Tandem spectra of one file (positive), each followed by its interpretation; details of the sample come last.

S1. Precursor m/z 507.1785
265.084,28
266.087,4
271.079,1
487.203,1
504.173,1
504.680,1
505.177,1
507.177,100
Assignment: Tentative composition C30H28NaO6+. A better scan would help confirm this. Estimated probability 0.84. Retention 466 s.

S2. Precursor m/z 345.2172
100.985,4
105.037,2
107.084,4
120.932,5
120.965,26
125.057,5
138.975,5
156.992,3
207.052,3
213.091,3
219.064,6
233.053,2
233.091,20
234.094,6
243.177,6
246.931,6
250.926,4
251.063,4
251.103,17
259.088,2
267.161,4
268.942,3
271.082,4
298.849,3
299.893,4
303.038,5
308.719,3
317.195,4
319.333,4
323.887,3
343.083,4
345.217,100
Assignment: Ion formula C16H35NaO4P+; adduct and structure open. A better scan would help confirm this. Retention 466 s.

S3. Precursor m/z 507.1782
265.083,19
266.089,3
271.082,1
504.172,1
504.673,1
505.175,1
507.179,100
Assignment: Tentative composition C30H28NaO6+. A better scan would help confirm this. Estimated probability 0.84. Retention 467 s.

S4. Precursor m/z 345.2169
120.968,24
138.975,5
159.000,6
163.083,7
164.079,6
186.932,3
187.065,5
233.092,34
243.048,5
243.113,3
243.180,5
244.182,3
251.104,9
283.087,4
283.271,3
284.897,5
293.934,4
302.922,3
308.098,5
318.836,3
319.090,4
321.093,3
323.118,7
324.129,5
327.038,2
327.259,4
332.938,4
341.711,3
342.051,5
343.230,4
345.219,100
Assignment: Ion formula C16H35NaO4P+; adduct and structure open. A better scan would help confirm this. Retention 467 s.

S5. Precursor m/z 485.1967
107.084,1
131.049,16 (C9H7O+)
159.045,4 (C10H7O2+)
161.059,1
175.038,1
187.040,3 (C11H7O3+)
187.074,1
189.055,83 (C11H9O3+)
190.059,8
199.037,1
203.071,29 (C12H11O3+)
204.074,4
215.072,3
217.088,3 (C13H13O3+)
218.089,1
229.085,7 (C14H13O3+)
230.089,2
231.102,2
243.098,2
255.101,16 (C16H15O3+)
256.104,3
269.119,5 (C17H17O3+)
283.134,34 (C18H19O3+)
284.137,5
285.142,1
295.134,2
309.148,6 (C20H21O3+)
310.150,1
363.087,9 (C21H15O6+)
364.097,1
377.102,6 (C22H17O6+)
378.100,2
389.102,1
391.114,3
443.211,1
485.196,100 (C30H29O6+ precursor)
Assignment: C30H29O6+; most likely C30H28O6 as [M+H]+. No structure assigned. Estimated probability 0.90. Retention 468 s.

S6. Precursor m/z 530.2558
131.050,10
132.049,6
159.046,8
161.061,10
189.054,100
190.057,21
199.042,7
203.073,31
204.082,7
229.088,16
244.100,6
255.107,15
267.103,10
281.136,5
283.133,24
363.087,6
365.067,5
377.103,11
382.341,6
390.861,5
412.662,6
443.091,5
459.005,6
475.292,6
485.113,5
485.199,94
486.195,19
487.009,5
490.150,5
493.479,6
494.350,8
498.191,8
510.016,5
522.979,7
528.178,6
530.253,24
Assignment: Precursor loses C2H7N to 485.199. Candidate ion formulas, none certain: C29H40NO6S+ (score 0.09, explains 84%). Retention 469 s.

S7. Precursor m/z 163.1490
81.070,4 (C6H9+ (loss of C6H10))
83.085,10 (C6H11+ (loss of C6H8))
107.086,15 (C8H11+ (loss of C4H8))
161.042,10
163.148,100 (C12H19+ precursor)
Assignment: Ion formula C12H19+; adduct and structure open. A better scan would help confirm this. Estimated probability 0.94. Retention 476 s.

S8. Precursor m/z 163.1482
81.071,13
83.080,3
93.070,4 (C7H9+ (loss of C5H10))
95.076,4
95.089,5
107.065,4
107.085,40 (C8H11+ (loss of C4H8))
108.043,4
108.089,5
109.049,3
123.093,4
135.119,4
140.991,3
163.147,100 (C12H19+ precursor)
Assignment: Ion formula C12H19+; adduct and structure open. A better scan would help confirm this. Estimated probability 0.97. Retention 477 s.
Possible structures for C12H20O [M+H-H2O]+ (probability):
  2-ethenyl-1,3,3-trimethylbicyclo[2.2.1]heptan-2-ol, C=CC1(O)C2(C)CCC(C2)C1(C)C 8%
  3,5-dimethyladamantan-1-ol, CC12CC3CC(C)(C1)CC(O)(C3)C2 4%
  1-cyclohex-2-en-1-ylcyclohexan-1-ol, OC1(C2C=CCCC2)CCCCC1 3%
  something else 85%

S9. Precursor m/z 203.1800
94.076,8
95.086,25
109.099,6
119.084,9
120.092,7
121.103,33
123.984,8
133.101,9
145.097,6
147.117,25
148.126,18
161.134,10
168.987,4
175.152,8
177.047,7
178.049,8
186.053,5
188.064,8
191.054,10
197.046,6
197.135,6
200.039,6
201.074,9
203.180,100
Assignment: Ion formula C15H23+; adduct and structure open. Retention 477 s.

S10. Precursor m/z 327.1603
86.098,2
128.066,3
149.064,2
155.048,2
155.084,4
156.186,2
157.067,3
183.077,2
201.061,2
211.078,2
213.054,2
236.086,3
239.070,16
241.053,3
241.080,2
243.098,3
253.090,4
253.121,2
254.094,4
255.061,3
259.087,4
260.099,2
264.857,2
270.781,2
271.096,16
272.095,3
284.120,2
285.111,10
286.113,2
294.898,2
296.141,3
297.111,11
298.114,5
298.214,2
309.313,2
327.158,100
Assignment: Precursor loses C3H6 to 285.111, C4H8 to 271.096. Retention 477 s.

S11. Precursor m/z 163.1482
79.052,1
81.070,18 (C6H9+ (loss of C6H10))
83.060,1
84.056,1
93.068,1
95.086,1 (C7H11+ (loss of C5H8))
106.072,2
107.085,32 (C8H11+ (loss of C4H8))
108.089,2
112.964,2
119.979,1
122.106,1
135.112,2
148.087,1
163.148,100 (C12H19+ precursor)
Assignment: Ion formula C12H19+; adduct and structure open. A better scan would help confirm this. Estimated probability 0.98. Retention 478 s.

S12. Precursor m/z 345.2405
81.031,80 (C3H6NaO+)
82.073,6
83.035,4
84.048,7
107.084,17
109.100,4
119.087,8 (C9H11+)
121.100,5 (C9H13+)
125.056,46 (C5H10NaO2+)
126.061,8
135.116,10 (C10H15+)
143.063,8
147.114,4
161.102,4
163.122,4
163.146,7
177.002,4
183.100,8
195.050,9
203.166,4
233.088,5
235.070,5
239.147,4
243.172,100
252.085,4
252.928,4
261.186,13 (C17H25O2+ (loss of C3H9NaO))
283.268,4
287.120,4
295.055,4
322.883,4
339.029,4
339.903,6
343.241,4
343.670,5
345.237,83 (C20H34NaO3+ precursor)
Assignment: C20H34NaO3+; most likely C20H34O3 as [M+Na]+. No structure assigned. Estimated probability 0.81. Retention 478 s.
Possible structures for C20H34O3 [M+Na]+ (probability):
  CC(C)CC(=O)OC1CC2(C)OC(C)(C)C1CC1C(C)CCC12 11%
  CC1=CCC2(C)CCC(O)(C(C)C)C2C(OC(=O)CC(C)C)C1 5%
  CCC(C)C(=O)OC(C)(C)C12CC3CC(C1)C(C(C)(C)O)(C3)C2 4%
  something else 80%

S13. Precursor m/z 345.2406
81.030,50 (C3H6NaO+)
81.069,4 (C6H9+)
82.034,4
83.088,3
85.067,3
95.062,3
99.038,3
119.086,7 (C9H11+)
121.100,6 (C9H13+)
125.057,54 (C5H10NaO2+)
126.062,6
143.070,11 (C7H11O3+)
163.074,6 (C10H11O2+)
163.148,14 (C12H19+)
183.065,4
183.091,3
203.175,5
211.072,3
242.055,3
243.091,3
243.173,71
244.177,17
245.122,5
261.051,3
261.183,11
262.190,3
284.202,5
307.101,3
313.110,6
323.142,3
324.958,3
327.163,4
339.225,3
343.118,7
343.184,3
345.239,100 (C20H34NaO3+ precursor)
Assignment: C20H34NaO3+; most likely C20H34O3 as [M+Na]+. No structure assigned. Estimated probability 0.81. Retention 479 s.
Possible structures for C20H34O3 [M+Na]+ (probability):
  CC(C)CC(=O)OC1CC2(C)OC(C)(C)C1CC1C(C)CCC12 11%
  CC1=CCC2(C)CCC(O)(C(C)C)C2C(OC(=O)CC(C)C)C1 5%
  CCC(C)C(=O)OC(C)(C)C12CC3CC(C1)C(C(C)(C)O)(C3)C2 4%
  something else 80%

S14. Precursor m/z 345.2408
81.029,57
81.069,2
82.035,3
95.085,4 (C7H11+)
99.041,3
105.070,2
107.086,11 (C8H11+)
117.071,2
119.089,4
125.058,51 (C5H10NaO2+)
133.100,4 (C10H13+)
137.126,2
143.067,6 (C5H12NaO3+)
147.115,6
149.050,2
149.130,2
161.130,2
163.079,2
163.147,11
183.096,4
203.181,8
222.083,2
235.115,2
239.099,3
243.123,2
243.173,75
243.294,3
244.177,10
245.182,2
261.186,13 (C17H25O2+ (loss of C3H9NaO))
264.164,2
274.025,2
284.202,2
327.163,4
343.184,2
345.240,100 (C20H34NaO3+ precursor)
Assignment: C20H34NaO3+; most likely C20H34O3 as [M+Na]+. No structure assigned. Estimated probability 0.84. Retention 480 s.
Possible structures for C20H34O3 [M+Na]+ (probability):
  CC(C)CC(=O)OC1CC2(C)OC(C)(C)C1CC1C(C)CCC12 11%
  CC1=CCC2(C)CCC(O)(C(C)C)C2C(OC(=O)CC(C)C)C1 5%
  CCC(C)C(=O)OC(C)(C)C12CC3CC(C1)C(C(C)(C)O)(C3)C2 4%
  something else 80%

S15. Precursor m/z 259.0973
119.979,2
151.038,1 (C8H7O3+)
159.034,1
161.061,3
161.098,1
175.150,1
177.058,2
178.058,1
187.038,2 (C11H7O3+ (loss of C4H8O))
188.049,1
189.052,5
190.054,2
190.950,1
195.043,1 (C13H7O2+ (loss of C2H8O2))
199.038,1 (C12H7O3+ (loss of C3H8O))
201.054,2 (C12H9O3+ (loss of C3H6O))
202.076,1
203.178,2
205.050,16 (C11H9O4+ (loss of C4H6))
206.054,2
213.048,1
215.032,2
216.038,1
216.929,1
217.047,5
217.085,4 (C13H13O3+ (loss of C2H2O))
226.059,1
227.072,2 (C14H11O3+ (loss of CH4O))
228.083,2
229.050,16 (C13H9O4+ (loss of C2H6))
233.097,2
236.946,1
241.087,1 (C15H13O3+ (loss of H2O))
244.075,3
252.956,3
259.097,100 (C15H15O4+ precursor)
Assignment: C15H15O4+; most likely C15H14O4 as [M+H]+. No structure assigned. Estimated probability 0.80. Retention 481 s.
Possible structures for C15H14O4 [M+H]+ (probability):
  Ptaeroxylin, CC1=CCc2c(cc3oc(C)cc(=O)c3c2O)OC1 14%
  something else 86%

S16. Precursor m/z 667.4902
81.031,8 (C3H6NaO+)
95.084,1
125.058,12 (C5H10NaO2+)
143.070,1
147.117,1
163.149,4 (C12H19+)
183.100,2
203.180,4 (C15H23+)
221.190,1
243.172,27
244.176,3
261.181,4
345.240,100
346.244,18
347.246,2
349.144,3
379.214,3
667.493,1 (C40H68NaO6+ precursor)
Assignment: Tentative composition C40H68NaO6+. Estimated probability 0.57. Retention 481 s.

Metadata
Sample origin: Citrus sinensis
Acquired on: maXis 4G
Preparation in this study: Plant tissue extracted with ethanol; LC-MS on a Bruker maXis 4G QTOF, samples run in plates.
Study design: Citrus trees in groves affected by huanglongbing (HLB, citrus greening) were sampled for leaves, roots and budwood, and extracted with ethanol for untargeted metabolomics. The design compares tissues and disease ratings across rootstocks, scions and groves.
Strain: Parson Brown
Health: Survivor
Material: Leaf
Hlb disease rating: 2
Genotype: rootstock: Sour Orange
Study: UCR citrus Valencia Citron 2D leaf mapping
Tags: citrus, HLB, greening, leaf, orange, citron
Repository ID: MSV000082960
